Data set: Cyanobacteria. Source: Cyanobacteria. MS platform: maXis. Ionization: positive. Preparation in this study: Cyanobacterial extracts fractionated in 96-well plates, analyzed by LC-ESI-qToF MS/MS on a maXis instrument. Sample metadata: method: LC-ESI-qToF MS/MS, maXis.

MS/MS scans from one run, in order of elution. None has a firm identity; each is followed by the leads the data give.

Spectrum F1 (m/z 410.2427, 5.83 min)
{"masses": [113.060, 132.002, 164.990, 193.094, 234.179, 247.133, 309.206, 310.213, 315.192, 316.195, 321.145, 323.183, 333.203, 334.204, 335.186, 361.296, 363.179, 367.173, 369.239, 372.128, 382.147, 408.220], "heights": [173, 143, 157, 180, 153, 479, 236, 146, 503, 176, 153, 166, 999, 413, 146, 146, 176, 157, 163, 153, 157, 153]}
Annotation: Tentative composition C23H37ClNO3+. A better scan would help confirm this.

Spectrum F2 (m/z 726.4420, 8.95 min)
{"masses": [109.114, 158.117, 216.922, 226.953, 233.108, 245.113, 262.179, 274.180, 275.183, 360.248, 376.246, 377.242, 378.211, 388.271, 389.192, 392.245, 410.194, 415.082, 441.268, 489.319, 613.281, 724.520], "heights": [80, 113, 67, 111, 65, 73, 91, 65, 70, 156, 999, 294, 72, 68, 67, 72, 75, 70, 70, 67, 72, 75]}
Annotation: Tentative composition C38H64NO12+. Confidence 0.53.
Peak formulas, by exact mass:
489.319 = C29H45O6+
441.268 = C20H41O10+
392.245 = C22H34NO5+
388.271 = C20H38NO6+
378.211 = C17H32NO8+
376.246 = C22H34NO4+
275.183 = C14H27O5+
274.180 = C17H24NO2+
262.179 = C16H24NO2+
158.117 = C8H16NO2+

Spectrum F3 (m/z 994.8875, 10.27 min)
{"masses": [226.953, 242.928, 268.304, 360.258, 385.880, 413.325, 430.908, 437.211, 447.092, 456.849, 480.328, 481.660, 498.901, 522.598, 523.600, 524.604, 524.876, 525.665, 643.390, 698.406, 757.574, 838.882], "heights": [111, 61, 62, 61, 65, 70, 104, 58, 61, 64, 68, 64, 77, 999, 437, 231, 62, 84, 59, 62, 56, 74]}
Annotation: Tentative composition C64H116NO6+. A better scan would help confirm this. Much of the strong signal is not assigned to this ion.

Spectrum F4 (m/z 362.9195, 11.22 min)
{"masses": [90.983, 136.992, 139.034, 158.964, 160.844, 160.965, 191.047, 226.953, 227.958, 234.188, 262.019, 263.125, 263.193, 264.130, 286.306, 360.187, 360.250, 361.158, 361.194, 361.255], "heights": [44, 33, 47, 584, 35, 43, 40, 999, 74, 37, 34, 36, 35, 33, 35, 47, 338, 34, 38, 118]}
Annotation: Reads as inorganic or metal-containing ion. Confidence 0.80.

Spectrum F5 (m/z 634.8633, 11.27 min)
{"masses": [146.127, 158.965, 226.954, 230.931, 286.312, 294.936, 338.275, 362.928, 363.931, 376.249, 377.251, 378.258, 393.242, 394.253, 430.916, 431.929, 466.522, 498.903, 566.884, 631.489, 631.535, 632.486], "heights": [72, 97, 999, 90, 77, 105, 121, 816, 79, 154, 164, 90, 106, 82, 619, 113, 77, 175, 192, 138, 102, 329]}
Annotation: Reads as inorganic or metal-containing ion. A better scan would help confirm this. Confidence 0.75.

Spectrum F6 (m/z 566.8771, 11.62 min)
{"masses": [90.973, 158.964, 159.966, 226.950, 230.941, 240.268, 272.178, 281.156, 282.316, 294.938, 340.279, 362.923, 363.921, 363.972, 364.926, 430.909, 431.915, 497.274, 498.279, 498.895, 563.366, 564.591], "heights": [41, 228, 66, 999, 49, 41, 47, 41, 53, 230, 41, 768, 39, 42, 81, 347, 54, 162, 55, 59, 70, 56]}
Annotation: Reads as inorganic or metal-containing ion. Confidence 0.80.

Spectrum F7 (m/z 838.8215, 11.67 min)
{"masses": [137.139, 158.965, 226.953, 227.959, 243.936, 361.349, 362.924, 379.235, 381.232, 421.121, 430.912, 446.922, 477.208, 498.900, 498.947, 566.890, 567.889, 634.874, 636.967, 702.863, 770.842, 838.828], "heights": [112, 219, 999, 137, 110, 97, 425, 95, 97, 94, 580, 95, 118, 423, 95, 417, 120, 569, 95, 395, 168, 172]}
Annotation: Probably not a sample metabolite as such: salt cluster ion, C9H11N2O25Na11K+. A better scan would help confirm this. Confidence 0.58.

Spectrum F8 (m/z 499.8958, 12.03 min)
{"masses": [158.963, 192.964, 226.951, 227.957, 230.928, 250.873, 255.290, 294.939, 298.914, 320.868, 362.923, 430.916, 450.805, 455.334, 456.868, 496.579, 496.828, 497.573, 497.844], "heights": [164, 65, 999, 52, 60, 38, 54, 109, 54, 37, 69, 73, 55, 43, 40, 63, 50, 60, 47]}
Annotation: Reads as inorganic or metal-containing ion. Confidence 0.80.
